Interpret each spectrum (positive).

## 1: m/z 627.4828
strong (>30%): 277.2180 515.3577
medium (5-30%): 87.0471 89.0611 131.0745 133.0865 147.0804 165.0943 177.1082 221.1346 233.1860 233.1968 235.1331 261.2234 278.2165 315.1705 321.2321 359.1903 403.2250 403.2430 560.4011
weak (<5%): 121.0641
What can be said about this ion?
Tentative composition C36H67O8+. This ion alone may not settle the call. Elutes at 3.5 min.

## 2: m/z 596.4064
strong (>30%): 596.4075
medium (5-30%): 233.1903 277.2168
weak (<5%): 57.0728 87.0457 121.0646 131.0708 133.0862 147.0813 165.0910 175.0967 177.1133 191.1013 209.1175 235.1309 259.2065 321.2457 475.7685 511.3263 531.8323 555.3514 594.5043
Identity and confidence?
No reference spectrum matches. Formula candidates: C33H59NO6P+, score 0.50. Small ions: 133.0862 C6H13O3+, 131.0708 C6H11O3+. Elutes at 3.5 min.

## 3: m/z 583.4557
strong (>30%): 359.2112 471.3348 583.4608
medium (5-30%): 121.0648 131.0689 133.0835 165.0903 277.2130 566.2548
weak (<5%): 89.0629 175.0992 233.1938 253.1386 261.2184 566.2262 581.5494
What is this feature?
The ion is C34H63O7+. This ion alone may not settle the call. Elutes at 3.6 min.

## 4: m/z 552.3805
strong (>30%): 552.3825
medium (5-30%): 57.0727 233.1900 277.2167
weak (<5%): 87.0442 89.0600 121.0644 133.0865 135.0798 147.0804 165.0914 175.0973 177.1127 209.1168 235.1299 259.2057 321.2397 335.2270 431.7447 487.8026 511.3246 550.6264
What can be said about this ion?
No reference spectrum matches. Formula: undetermined. Small ions: 133.0865 C6H13O3+, 89.0600 C4H9O2+, 87.0442 C4H7O2+. Elutes at 3.6 min.

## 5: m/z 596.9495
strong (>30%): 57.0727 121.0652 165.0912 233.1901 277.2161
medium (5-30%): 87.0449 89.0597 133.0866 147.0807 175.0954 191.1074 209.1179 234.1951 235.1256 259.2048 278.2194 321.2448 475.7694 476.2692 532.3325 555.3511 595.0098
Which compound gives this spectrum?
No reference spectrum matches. Formula: undetermined. Small ions: 133.0866 C6H13O3+, 121.0652 C8H9O+, 89.0597 C4H9O2+, 87.0449 C4H7O2+. Elutes at 3.5 min.

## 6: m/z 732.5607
strong (>30%): 603.4100 [C32H59O10+] 715.5352 [C40H75O10+ loss of NH3] 732.5600 [precursor]
medium (5-30%): 133.0859 277.2166 [C18H29O2+] 389.3420 [C26H45O2+] 491.2849 [C24H43O10+]
weak (<5%): 89.0610 165.0905 [C10H13O2+] 177.1123 209.1172 221.1381 233.1895 259.2063 [C18H27O+] 265.1643 321.2426 [C20H33O3+] 515.3580 559.3836 [C30H55O9+] 730.2211
Identity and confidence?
Tentative composition C40H78NO10+. Likely class: Benzene and substituted derivatives. Elutes at 3.3 min.

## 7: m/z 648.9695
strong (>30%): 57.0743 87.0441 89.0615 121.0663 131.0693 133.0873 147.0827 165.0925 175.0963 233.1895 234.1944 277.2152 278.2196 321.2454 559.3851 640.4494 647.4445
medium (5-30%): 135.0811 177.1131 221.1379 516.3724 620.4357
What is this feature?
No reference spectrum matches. Formula: undetermined. Small ions: 135.0811 C9H11O+, 87.0441 C4H7O2+. Elutes at 3.3 min.

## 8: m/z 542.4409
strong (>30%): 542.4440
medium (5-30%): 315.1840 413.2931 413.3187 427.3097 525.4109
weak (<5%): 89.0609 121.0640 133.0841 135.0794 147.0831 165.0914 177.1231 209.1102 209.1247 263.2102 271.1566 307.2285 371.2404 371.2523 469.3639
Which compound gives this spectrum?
Tentative composition C31H60NO6+. This scan alone may not settle the call. Elutes at 3.4 min.

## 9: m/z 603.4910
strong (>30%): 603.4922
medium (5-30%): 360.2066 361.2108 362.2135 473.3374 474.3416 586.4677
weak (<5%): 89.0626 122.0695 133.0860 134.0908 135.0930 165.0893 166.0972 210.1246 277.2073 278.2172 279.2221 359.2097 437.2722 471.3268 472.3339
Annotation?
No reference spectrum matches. Formula candidates: C33H67N2O7+, score 0.34. Neutral losses: NH3 to 586.4677. Small ions: 166.0972 C8H12N3O+. Elutes at 3.7 min.

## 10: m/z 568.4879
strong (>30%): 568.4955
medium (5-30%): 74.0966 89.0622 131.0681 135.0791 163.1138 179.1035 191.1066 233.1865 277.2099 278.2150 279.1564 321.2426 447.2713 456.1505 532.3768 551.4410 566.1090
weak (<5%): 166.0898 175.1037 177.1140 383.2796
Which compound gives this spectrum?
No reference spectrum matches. Formula: undetermined. Small ions: 74.0966 C4H12N+. Elutes at 3.9 min.

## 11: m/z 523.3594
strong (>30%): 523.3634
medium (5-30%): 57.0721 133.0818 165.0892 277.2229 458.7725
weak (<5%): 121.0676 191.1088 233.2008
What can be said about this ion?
Tentative composition C30H51O7+. This scan alone may not settle the call. Elutes at 3.5 min.

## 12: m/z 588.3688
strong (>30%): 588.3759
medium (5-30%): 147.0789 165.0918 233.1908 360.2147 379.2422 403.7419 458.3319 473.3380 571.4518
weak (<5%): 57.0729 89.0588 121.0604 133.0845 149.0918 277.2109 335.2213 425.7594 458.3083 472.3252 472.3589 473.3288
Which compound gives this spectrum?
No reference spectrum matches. Formula: undetermined. Small ions: 165.0918 C10H13O2+, 149.0918 C5H13N2O3+. Elutes at 3.4 min.

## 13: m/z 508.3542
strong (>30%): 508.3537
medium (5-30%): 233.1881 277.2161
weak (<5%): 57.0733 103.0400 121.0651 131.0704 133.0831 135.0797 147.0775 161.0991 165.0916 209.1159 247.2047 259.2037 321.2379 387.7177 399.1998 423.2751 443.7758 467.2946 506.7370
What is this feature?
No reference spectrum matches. Formula: undetermined. Small ions: 131.0704 C6H11O3+, 121.0651 C8H9O+. Elutes at 3.8 min.

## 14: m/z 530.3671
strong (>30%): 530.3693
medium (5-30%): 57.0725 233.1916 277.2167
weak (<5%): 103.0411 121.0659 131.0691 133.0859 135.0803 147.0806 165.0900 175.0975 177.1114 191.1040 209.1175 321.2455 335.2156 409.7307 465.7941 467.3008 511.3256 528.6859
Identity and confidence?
Tentative composition C28H52NO8+. The call may need more than this one scan. Elutes at 3.7 min.

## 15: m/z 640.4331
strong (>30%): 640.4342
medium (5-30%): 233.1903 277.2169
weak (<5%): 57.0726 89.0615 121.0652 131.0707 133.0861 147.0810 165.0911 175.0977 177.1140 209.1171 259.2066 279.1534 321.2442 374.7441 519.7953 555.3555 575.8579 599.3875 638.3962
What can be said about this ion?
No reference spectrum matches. Formula candidates: C42H58NO4+, score 0.26. Small ions: 133.0861 C6H13O3+, 131.0707 C6H11O3+, 121.0652 C8H9O+. Elutes at 3.3 min.

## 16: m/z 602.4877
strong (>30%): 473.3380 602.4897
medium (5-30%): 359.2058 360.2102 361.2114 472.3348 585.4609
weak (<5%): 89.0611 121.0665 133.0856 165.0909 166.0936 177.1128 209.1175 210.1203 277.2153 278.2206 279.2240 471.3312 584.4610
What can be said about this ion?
Tentative composition C34H66NO7+. The selected precursor is its M+2 isotope peak. Elutes at 3.6 min.

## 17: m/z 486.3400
strong (>30%): 486.3439 [precursor]
medium (5-30%): 121.0655 [C8H9O+] 233.1906 [C16H25O+] 277.2156 [C18H29O2+]
weak (<5%): 57.0738 87.0433 [C4H7O2+] 131.0794 133.0852 135.0815 [C9H11O+] 147.0634 147.0827 149.0993 165.0895 191.1080 197.1213 209.1177 [C12H17O3+] 235.1323 [C14H19O3+] 259.2084 297.1638 303.2270 467.3002 484.8180
Which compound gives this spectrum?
Tentative composition C26H48NO7+. Elutes at 3.8 min.
Possible structures for C26H44O7 [M+NH4]+ (probability): CCCCCCCCc1ccc(OCCOCCOCCOCCOCCC(=O)OC)cc1, p=0.20; CCCCCCCCc1ccc(OCCOCCOCCOCCOCCOCC=O)cc1, p=0.05; CCCCCCCCc1ccc(OCCOCCOCCOCCOCCOC(C)=O)cc1, p=0.05; none of these, p=0.70

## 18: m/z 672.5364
strong (>30%): 672.5409 [precursor]
medium (5-30%): 529.3677 655.5140 [C38H71O8+ loss of NH3]
weak (<5%): 89.0598 133.0878 165.0881 177.1156 221.1331 275.2429 291.2346 417.3751 485.3396 515.3572 529.3884 655.5676
What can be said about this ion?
Tentative composition C38H74NO8+. This scan alone may not settle the call. Elutes at 4.2 min.

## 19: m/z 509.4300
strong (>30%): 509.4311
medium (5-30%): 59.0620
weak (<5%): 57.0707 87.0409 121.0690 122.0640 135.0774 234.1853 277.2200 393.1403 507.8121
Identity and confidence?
Tentative composition C30H57N2O4+. This ion alone may not settle the call. Elutes at 3.9 min.

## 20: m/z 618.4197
strong (>30%): 618.4207 [precursor]
medium (5-30%): 233.1901 [C16H25O+] 277.2166 [C18H29O2+]
weak (<5%): 57.0726 89.0616 121.0652 [C8H9O+] 131.0697 [C6H11O3+] 133.0855 [C6H13O3+] 147.0800 [C10H11O+] 165.0903 [C10H13O2+] 175.0968 [C8H15O4+] 177.1122 [C8H17O4+] 191.1028 209.1171 [C12H17O3+] 235.1209 259.2060 [C18H27O+] 321.2417 [C20H33O3+] 497.7836 553.8444 555.3542 [C30H51O9+ loss of C2H9NO] 599.3762 616.4512
Identity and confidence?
C32H60NO10+; most likely C32H56O10 as [M+NH4]+. No structure assigned. Elutes at 3.4 min.
Possible structures for C32H56O10 [M+NH4]+ (probability): CCCCCCCCc1ccc(OCCOCCOCCOCCOCCOCCOCCOCCC(=O)OC)cc1, p=0.30; COC(=O)CCOCCOCCOCCOCCOCCOCCOCCOc1ccc(C(C)(C)CC(C)(C)C)cc1 (in silico), p=0.06; CCCCCCCCc1ccc(OCCOCCOCCOCCOCCOCCOCCOCCOC(C)=O)cc1, p=0.06; none of these, p=0.58

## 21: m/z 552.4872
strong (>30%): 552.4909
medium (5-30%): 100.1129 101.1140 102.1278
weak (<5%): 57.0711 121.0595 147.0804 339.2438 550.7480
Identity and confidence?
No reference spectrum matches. Formula: undetermined. Small ions: 102.1278 C6H16N+, 100.1129 C6H14N+. Elutes at 3.9 min.

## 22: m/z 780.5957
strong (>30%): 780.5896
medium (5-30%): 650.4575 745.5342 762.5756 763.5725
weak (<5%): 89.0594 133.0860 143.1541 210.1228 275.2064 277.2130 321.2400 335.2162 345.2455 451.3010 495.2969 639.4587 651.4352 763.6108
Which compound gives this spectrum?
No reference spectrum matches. Formula: undetermined. Neutral losses: NH3 to 763.5725. Small ions: 143.1541 C8H19N2+, 133.0860 C6H13O3+, 89.0594 C4H9O2+. Elutes at 3.4 min.

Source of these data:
Sample origin: Rattus norvegicus
Run details: treatment: rest (no exercise); strain: low capacity runner (LCR); material: isolated skeletal muscle mitochondria (gastrocnemius); method: positive mode
Project: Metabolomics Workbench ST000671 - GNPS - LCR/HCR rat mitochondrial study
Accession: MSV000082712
